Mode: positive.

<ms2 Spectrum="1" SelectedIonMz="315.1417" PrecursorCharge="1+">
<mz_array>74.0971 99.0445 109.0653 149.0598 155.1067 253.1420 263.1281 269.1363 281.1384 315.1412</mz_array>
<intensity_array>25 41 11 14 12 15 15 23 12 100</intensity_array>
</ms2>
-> Mass differences fit CH2O2 to 269.1363. Small ions: 155.1067 C9H15O2+, 109.0653 C7H9O+, 99.0445 C5H7O2+, 74.0971 C4H12N+. No confident formula. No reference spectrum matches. RT = 164 s

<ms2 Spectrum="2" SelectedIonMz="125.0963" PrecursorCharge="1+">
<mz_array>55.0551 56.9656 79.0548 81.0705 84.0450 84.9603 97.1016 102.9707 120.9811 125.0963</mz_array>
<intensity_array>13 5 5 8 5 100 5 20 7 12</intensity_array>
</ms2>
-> Likely formula C8H12O ([M+H]+, ion C8H13O+). Much of the strong signal is not assigned to this ion. RT = 162 s

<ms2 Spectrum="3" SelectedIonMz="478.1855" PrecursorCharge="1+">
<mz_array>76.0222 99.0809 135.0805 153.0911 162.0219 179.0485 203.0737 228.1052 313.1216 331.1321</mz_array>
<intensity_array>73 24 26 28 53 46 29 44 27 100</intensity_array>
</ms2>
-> Likely formula C19H31N3O9S ([M+H]+, ion C19H32N3O9S+). Class: Carboxylic acids and derivatives. RT = 176 s.
Peak formulas, by exact mass: 228.1052 C11H18NO2S+; 203.0737 C9H15O3S+; 179.0485 C5H11N2O3S+; 162.0219 C5H8NO3S+; 153.0911 C9H13O2+; 135.0805 C9H11O+; 99.0809 C6H11O+; 76.0222 C2H6NS+
Chance of each structure for C19H31N3O9S [M+H]+: 0.05 CCCCCC(=O)C(CC(=O)O)SCC(NC(=O)CCC(N)C(=O)O)C(=O)NCC(=O)O (in silico); 0.04 NC(CCC(=O)NC(CSC1CC(=O)OC1CCCCCO)C(=O)NCC(=O)O)C(=O)O (in silico); 0.03 CCCCCC(=O)CC(SCC(NC(=O)CCC(N)C(=O)O)C(=O)NCC(=O)O)C(=O)O (in silico); 0.88 not listed

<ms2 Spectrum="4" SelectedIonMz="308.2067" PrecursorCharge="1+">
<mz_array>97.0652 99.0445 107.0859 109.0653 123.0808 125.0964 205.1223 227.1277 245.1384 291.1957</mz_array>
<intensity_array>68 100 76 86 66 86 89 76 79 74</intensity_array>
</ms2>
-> Ion formula C14H30NO6+; adduct and structure open. A better scan would help confirm this. RT = 175 s.
Peak formulas, by exact mass: 245.1384 C12H21O5+ loss of C2H9NO; 227.1277 C12H19O4+ loss of C2H11NO2; 205.1223 C13H17O2+ loss of CH13NO4; 125.0964 C8H13O+ loss of C6H17NO5; 123.0808 C8H11O+ loss of C6H19NO5; 109.0653 C7H9O+ loss of C7H21NO5; 107.0859 C8H11+; 99.0445 C5H7O2+; 97.0652 C6H9O+

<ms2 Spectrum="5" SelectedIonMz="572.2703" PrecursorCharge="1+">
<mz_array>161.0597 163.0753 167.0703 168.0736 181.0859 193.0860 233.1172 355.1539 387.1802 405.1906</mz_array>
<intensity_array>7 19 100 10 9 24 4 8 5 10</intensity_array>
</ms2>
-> Tentatively Ssioriside, COc1cc(CC(CO)C(COC2OCC(O)C(O)C2O)Cc2cc(OC)c(O)c(OC)c2)cc(OC)c1O or a related isomer (C27H38O12, [M+NH4]+). RT = 174 s.
Peak formulas, by exact mass: 233.1172 C14H17O3+; 193.0860 C11H13O3+; 181.0859 C10H13O3+; 167.0703 C9H11O3+; 163.0753 C10H11O2+; 161.0597 C10H9O2+
Chance of each structure for C27H38O12 [M+NH4]+: 0.69 Ssioriside, COc1cc(CC(CO)C(COC2OCC(O)C(O)C2O)Cc2cc(OC)c(O)c(OC)c2)cc(OC)c1O; 0.31 not listed

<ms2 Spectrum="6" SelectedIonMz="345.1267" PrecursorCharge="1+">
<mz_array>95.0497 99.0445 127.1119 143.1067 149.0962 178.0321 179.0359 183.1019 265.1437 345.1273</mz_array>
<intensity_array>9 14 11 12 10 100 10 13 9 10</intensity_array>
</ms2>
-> Tentatively CNCCN1C(=O)C(O)C(c2ccc(O)cc2)Sc2ccccc21 (C18H20N2O3S, [M+H]+). RT = 170 s.
Peak formulas, by exact mass: 345.1273 precursor; 183.1019 C10H15O3+ loss of C8H6N2S; 178.0321 C9H8NOS+ loss of C9H13NO2; 149.0962 C10H13O+ loss of C8H8N2O2S; 143.1067 C8H15O2+; 127.1119 C8H15O+; 99.0445 C5H7O2+; 95.0497 C6H7O+
Chance of each structure for C18H20N2O3S [M+H]+: 0.61 CNCCN1C(=O)C(O)C(c2ccc(O)cc2)Sc2ccccc21; 0.39 not listed

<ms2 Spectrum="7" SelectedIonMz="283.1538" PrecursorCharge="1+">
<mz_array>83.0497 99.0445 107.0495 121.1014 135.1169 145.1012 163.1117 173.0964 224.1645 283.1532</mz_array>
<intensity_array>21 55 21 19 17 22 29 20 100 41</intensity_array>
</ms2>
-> Ion formula C15H23O5+; adduct and structure open. RT = 178 s.
Peak formulas, by exact mass: 283.1532 precursor; 173.0964 C12H13O+ loss of C3H10O4; 163.1117 C11H15O+ loss of C4H8O4; 145.1012 C11H13+ loss of C4H10O5; 135.1169 C10H15+ loss of C5H8O5; 121.1014 C9H13+ loss of C6H10O5; 107.0495 C7H7O+ loss of C8H16O4; 99.0445 C5H7O2+ loss of C10H16O3; 83.0497 C5H7O+

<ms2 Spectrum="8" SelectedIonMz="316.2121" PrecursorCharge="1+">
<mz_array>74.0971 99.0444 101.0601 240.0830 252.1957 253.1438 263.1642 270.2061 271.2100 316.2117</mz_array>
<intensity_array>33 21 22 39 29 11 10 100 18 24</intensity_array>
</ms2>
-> Ion formula C16H30NO5+; adduct and structure open. RT = 173 s

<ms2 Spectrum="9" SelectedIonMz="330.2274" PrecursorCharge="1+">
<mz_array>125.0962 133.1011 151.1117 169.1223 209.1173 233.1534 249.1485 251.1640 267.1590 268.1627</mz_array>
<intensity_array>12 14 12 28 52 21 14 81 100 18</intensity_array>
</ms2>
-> Likely formula C17H28O5 ([M+NH4]+, ion C17H32NO5+). RT = 179 s.
Peak formulas, by exact mass: 267.1590 C15H23O4+ loss of C2H9NO; 251.1640 C15H23O3+ loss of C2H9NO2; 249.1485 C15H21O3+ loss of C2H11NO2; 233.1534 C15H21O2+ loss of C2H11NO3; 169.1223 C10H17O2+ loss of C7H15NO3; 151.1117 C10H15O+ loss of C7H17NO4; 133.1011 C10H13+ loss of C7H19NO5; 125.0962 C8H13O+
Chance of each structure for C17H28O5 [M+NH4]+: 0.23 Arteether, CCOC1OC2OC3(C)CCC4C(C)CCC(C1C)C24OO3; 0.77 not listed

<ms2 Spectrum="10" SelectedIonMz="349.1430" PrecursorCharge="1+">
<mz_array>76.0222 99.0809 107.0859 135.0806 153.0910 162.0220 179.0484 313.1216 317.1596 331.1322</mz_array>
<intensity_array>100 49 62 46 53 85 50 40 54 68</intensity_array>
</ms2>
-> Likely formula C14H24N2O6S ([M+H]+, ion C14H25N2O6S+). RT = 169 s.
Peak formulas, by exact mass: 313.1216 C14H21N2O4S+ loss of 2 H2O; 179.0484 C5H11N2O3S+ loss of C9H14O3; 162.0220 C5H8NO3S+ loss of C9H17NO3; 153.0910 C9H13O2+ loss of C5H12N2O4S; 135.0806 C9H11O+; 107.0859 C8H11+; 99.0809 C6H11O+; 76.0222 C2H6NS+
Chance of each structure for C14H24N2O6S [M+H]+: 0.10 CCCCCC(=O)C(CC(=O)O)SCC(N)C(=O)NCC(=O)O (in silico); 0.90 not listed

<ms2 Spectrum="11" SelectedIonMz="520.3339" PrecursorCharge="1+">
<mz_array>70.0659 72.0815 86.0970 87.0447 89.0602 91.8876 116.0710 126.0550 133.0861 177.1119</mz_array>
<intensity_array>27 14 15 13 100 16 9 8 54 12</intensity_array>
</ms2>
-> Tentative composition C22H50NO12+. Class: Organooxygen compounds. RT = 160 s.
Peak formulas, by exact mass: 177.1119 C8H17O4+; 133.0861 C6H13O3+; 89.0602 C4H9O2+; 87.0447 C4H7O2+

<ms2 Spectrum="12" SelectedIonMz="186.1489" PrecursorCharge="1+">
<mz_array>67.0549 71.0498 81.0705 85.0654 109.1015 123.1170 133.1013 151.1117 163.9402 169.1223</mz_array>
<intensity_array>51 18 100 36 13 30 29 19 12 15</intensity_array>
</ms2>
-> Likely formula C10H16O2 ([M+NH4]+, ion C10H20NO2+). RT = 181 s.
Peak formulas, by exact mass: 169.1223 C10H17O2+ loss of NH3; 151.1117 C10H15O+ loss of H2O + NH3; 133.1013 C10H13+ loss of 2 H2O + NH3; 123.1170 C9H15+ loss of CH5NO2; 109.1015 C8H13+ loss of C2H7NO2; 85.0654 C5H9O+ loss of C5H11NO; 81.0705 C6H9+ loss of C4H11NO2; 71.0498 C4H7O+ loss of C6H13NO; 67.0549 C5H7+ loss of C5H13NO2

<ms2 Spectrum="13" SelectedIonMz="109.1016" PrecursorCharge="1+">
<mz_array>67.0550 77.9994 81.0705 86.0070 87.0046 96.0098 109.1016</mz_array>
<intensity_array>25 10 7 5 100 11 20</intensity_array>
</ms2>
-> Ion formula C8H13+; adduct and structure open. A better scan would help confirm this. Much of the strong signal is not assigned to this ion. RT = 169 s

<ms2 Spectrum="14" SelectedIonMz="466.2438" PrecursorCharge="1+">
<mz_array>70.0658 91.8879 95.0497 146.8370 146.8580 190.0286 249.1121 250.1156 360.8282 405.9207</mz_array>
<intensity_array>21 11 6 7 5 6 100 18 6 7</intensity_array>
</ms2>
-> Tentative composition C24H36NO8+. A better scan would help confirm this. RT = 170 s.
Peak formulas, by exact mass: 249.1121 C14H17O4+; 95.0497 C6H7O+

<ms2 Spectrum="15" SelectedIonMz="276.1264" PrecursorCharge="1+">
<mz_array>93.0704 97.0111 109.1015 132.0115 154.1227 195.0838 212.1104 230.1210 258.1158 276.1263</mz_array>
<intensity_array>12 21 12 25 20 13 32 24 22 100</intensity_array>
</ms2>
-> Tentatively 2-(7-carboxyheptyl)-1,3-thiazolidine-4-carboxylic acid, O=C(O)CCCCCCCC1NC(C(=O)O)CS1 (C12H21NO4S, [M+H]+). Class: Carboxylic acids and derivatives. RT = 161 s.
Peak formulas, by exact mass: 276.1263 precursor; 258.1158 C12H20NO3S+ loss of H2O; 230.1210 C11H20NO2S+ loss of CH2O2; 212.1104 C11H18NOS+ loss of CH2O2 + H2O; 195.0838 C11H15OS+ loss of CH7NO3; 154.1227 C9H16NO+ loss of C3H6O3S; 132.0115 C4H6NO2S+ loss of C8H16O2; 109.1015 C8H13+ loss of C4H9NO4S; 97.0111 C5H5S+ loss of C7H17NO4; 93.0704 C7H9+ loss of C5H13NO4S
Chance of each structure for C12H21NO4S [M+H]+: 0.68 2-(7-carboxyheptyl)-1,3-thiazolidine-4-carboxylic acid, O=C(O)CCCCCCCC1NC(C(=O)O)CS1; 0.32 not listed

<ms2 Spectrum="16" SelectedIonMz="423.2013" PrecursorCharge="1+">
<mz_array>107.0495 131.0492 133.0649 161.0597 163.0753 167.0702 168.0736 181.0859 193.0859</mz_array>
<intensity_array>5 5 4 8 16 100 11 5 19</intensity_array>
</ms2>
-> Tentatively 5,5'-Dimethoxysecoisolariciresinol, COc1cc(CC(CO)C(CO)Cc2cc(OC)c(O)c(OC)c2)cc(OC)c1O (C22H30O8, [M+H]+). Class: Dibenzylbutane lignans. RT = 173 s.
Peak formulas, by exact mass: 193.0859 C11H13O3+; 181.0859 C10H13O3+; 167.0702 C9H11O3+; 163.0753 C10H11O2+; 161.0597 C10H9O2+; 133.0649 C9H9O+; 131.0492 C9H7O+; 107.0495 C7H7O+
Chance of each structure for C22H30O8 [M+H]+: 0.56 5,5'-Dimethoxysecoisolariciresinol, COc1cc(CC(CO)C(CO)Cc2cc(OC)c(O)c(OC)c2)cc(OC)c1O; 0.04 COc1cc(CC(O)C(O)CC(O)CCc2cc(OC)c(O)c(OC)c2)ccc1O; 0.40 not listed

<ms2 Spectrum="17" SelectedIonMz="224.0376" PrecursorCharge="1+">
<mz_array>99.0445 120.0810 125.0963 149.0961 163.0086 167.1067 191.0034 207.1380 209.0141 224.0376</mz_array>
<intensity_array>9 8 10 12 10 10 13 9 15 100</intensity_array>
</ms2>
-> Ion formula C10H10NO3S+; adduct and structure open. A better scan would help confirm this. RT = 163 s

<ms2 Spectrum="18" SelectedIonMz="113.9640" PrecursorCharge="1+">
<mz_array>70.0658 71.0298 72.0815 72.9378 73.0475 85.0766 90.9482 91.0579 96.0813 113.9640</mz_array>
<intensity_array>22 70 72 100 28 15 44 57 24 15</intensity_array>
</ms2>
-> Likely iron adduct ion: FeC2H4NO+. A better scan would help confirm this. RT = 160 s

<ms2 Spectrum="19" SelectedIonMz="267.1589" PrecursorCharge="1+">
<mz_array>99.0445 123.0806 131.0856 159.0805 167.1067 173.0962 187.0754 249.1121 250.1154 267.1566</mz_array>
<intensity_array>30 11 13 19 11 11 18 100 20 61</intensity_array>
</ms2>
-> Small ions: 131.0856 C10H11+, 123.0806 C8H11O+, 99.0445 C5H7O2+. No confident formula. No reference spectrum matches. RT = 167 s

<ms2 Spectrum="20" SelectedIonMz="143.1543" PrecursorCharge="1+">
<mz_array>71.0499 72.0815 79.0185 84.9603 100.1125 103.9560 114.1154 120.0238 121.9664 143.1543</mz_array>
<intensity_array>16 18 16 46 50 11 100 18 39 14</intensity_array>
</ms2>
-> Likely formula C8H18N2 ([M+H]+, ion C8H19N2+). RT = 172 s.
Peak formulas, by exact mass: 143.1543 precursor; 100.1125 C6H14N+ loss of C2H5N; 72.0815 C4H10N+ loss of C4H9N

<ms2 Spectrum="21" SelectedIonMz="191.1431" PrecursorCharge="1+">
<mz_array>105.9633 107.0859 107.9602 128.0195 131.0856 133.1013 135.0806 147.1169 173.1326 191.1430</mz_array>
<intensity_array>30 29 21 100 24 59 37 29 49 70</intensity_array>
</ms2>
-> Ion formula C13H19O+; adduct and structure open. RT = 170 s.
Peak formulas, by exact mass: 191.1430 precursor; 173.1326 C13H17+ loss of H2O; 147.1169 C11H15+ loss of C2H4O; 135.0806 C9H11O+ loss of C4H8; 133.1013 C10H13+ loss of C3H6O; 131.0856 C10H11+ loss of C3H8O; 107.0859 C8H11+ loss of C5H8O

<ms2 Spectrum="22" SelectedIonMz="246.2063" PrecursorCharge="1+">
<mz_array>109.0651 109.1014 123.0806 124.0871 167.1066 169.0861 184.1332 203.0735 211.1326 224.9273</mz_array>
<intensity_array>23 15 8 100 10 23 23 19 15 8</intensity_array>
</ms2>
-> Tentative composition C13H28NO3+. A better scan would help confirm this. RT = 174 s

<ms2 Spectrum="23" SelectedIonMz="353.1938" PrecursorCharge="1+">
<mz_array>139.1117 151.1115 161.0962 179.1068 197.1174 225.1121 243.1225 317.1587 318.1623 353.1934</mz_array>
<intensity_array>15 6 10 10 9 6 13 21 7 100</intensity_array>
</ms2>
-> Small ions: 161.0962 C11H13O+, 139.1117 C9H15O+. No confident formula. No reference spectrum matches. RT = 169 s

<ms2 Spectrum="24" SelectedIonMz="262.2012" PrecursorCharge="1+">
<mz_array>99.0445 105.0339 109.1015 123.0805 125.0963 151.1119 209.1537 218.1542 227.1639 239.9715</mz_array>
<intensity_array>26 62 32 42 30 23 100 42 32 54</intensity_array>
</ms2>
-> Likely formula C13H24O4 ([M+NH4]+, ion C13H28NO4+). RT = 174 s.
Peak formulas, by exact mass: 227.1639 C13H23O3+ loss of H2O + NH3; 209.1537 C13H21O2+ loss of 2 H2O + NH3; 151.1119 C10H15O+ loss of C3H13NO3; 125.0963 C8H13O+ loss of C5H15NO3; 123.0805 C8H11O+ loss of C5H17NO3; 109.1015 C8H13+ loss of C5H15NO4; 105.0339 C7H5O+ loss of C6H23NO3; 99.0445 C5H7O2+ loss of C8H21NO2

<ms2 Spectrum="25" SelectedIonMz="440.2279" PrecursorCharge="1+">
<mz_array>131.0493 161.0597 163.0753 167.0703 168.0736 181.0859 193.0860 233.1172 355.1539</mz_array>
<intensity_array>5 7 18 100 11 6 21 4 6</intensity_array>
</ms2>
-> Tentatively 5,5'-Dimethoxysecoisolariciresinol, COc1cc(CC(CO)C(CO)Cc2cc(OC)c(O)c(OC)c2)cc(OC)c1O (C22H30O8, [M+NH4]+). RT = 180 s.
Peak formulas, by exact mass: 233.1172 C14H17O3+; 193.0860 C11H13O3+; 181.0859 C10H13O3+; 167.0703 C9H11O3+; 163.0753 C10H11O2+; 161.0597 C10H9O2+; 131.0493 C9H7O+
Chance of each structure for C22H30O8 [M+NH4]+: 0.54 5,5'-Dimethoxysecoisolariciresinol, COc1cc(CC(CO)C(CO)Cc2cc(OC)c(O)c(OC)c2)cc(OC)c1O; 0.46 not listed

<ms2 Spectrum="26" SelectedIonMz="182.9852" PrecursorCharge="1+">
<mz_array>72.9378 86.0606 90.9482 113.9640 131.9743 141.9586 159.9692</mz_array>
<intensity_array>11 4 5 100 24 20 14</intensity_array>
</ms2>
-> Likely inorganic or metal-containing ion. RT = 181 s

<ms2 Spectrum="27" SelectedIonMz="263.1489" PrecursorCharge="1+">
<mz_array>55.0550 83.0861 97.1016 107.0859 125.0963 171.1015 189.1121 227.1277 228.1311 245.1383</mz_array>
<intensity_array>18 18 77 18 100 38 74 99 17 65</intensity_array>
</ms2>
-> Probably MG 9:1;O2, C12H22O6, as [M+H]+. RT = 176 s.
Peak formulas, by exact mass: 245.1383 C12H21O5+ loss of H2O; 227.1277 C12H19O4+ loss of 2 H2O; 189.1121 C9H17O4+ loss of C3H6O2; 171.1015 C9H15O3+ loss of C3H8O3; 125.0963 C8H13O+ loss of C4H10O5; 107.0859 C8H11+ loss of C4H12O6; 97.1016 C7H13+ loss of C5H10O6; 83.0861 C6H11+ loss of C6H12O6; 55.0550 C4H7+

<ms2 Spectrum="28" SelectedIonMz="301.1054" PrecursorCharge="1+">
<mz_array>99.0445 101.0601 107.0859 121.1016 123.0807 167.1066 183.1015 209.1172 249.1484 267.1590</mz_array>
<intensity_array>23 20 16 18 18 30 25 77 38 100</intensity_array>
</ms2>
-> Small ions: 123.0807 C8H11O+, 121.1016 C9H13+, 107.0859 C8H11+, 101.0601 C5H9O2+, 99.0445 C5H7O2+. No confident formula. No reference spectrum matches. RT = 177 s

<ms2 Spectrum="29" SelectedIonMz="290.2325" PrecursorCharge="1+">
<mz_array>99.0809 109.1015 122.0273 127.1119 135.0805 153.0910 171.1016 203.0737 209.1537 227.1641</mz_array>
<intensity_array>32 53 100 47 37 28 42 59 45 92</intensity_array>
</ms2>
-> Likely formula C15H28O4 ([M+NH4]+, ion C15H32NO4+). RT = 169 s.
Peak formulas, by exact mass: 227.1641 C13H23O3+ loss of C2H9NO; 209.1537 C13H21O2+ loss of C2H11NO2; 153.0910 C9H13O2+ loss of C6H19NO2; 135.0805 C9H11O+ loss of C6H21NO3; 127.1119 C8H15O+ loss of C7H17NO3; 109.1015 C8H13+ loss of C7H19NO4; 99.0809 C6H11O+ loss of C9H21NO3

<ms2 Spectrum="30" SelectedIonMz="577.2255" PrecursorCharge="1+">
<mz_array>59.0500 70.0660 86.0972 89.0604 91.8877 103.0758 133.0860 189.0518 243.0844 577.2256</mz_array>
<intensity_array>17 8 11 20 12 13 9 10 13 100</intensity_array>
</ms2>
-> Small ions: 133.0860 C6H13O3+, 103.0758 C5H11O2+, 89.0604 C4H9O2+, 86.0972 C5H12N+. No confident formula. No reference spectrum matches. RT = 174 s

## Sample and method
Species: Homo sapiens
Mass spectrometer: Q Exactive
Study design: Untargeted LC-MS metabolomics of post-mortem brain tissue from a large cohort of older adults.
Material: brain tissue
Study: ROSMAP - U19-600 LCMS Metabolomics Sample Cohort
